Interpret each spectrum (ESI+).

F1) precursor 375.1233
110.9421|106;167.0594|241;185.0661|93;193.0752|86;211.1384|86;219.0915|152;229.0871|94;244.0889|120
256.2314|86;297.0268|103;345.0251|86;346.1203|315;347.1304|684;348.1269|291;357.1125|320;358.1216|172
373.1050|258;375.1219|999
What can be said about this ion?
Losses from the precursor: H2O to 357.1125, CO to 347.1304. Formula: undetermined. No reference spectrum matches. tR 353 s.

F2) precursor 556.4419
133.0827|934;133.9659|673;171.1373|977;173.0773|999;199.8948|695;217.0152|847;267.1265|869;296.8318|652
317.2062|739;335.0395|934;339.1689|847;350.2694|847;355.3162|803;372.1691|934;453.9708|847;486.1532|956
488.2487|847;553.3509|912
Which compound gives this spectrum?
Ion formula probably C28H62NO9+. Much of the strong signal is not assigned to this ion. tR 389 s.

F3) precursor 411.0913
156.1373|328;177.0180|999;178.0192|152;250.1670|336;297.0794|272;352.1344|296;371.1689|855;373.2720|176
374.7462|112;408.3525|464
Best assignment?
Ion formula probably C23H17ClN2NaO2+. Another ion of the same compound would help confirm this. Much of the strong signal is not assigned to this ion. tR 375 s.

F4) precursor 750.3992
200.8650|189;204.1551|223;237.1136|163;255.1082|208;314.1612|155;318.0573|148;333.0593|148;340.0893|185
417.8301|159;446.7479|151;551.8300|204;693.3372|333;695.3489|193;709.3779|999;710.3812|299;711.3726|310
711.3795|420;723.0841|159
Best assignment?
Tentative formulas, best first: C46H56NO8+ (73% of fragment height). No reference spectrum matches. tR 436 s.

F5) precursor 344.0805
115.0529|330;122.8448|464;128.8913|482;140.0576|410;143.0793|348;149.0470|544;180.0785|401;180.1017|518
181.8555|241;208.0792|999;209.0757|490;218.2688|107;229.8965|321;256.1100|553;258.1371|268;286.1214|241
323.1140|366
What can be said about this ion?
Formula: undetermined. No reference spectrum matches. tR 355 s.

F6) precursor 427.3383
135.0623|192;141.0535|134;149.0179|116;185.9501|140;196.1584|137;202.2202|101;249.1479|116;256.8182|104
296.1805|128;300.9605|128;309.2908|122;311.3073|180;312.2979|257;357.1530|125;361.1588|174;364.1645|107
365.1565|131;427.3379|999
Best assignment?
Formula: undetermined. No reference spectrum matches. tR 450 s.

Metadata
MS platform: maXis
Study design: Spectral library of NIH Natural Product Library compounds, each acquired as a single pure compound at 10 µM in methanol by LC-MS/MS. There is no biological comparison; the runs serve as reference spectra.
Preparation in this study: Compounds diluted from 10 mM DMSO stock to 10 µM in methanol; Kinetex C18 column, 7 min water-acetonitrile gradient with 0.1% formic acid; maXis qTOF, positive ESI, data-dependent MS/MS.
Sample: run type: standard; material: natural product library compound MLS001075531; method: Bruker maXis qTOF, positive ESI, C18 reversed phase LC-MS/MS
Title: NIH Natural Products Library
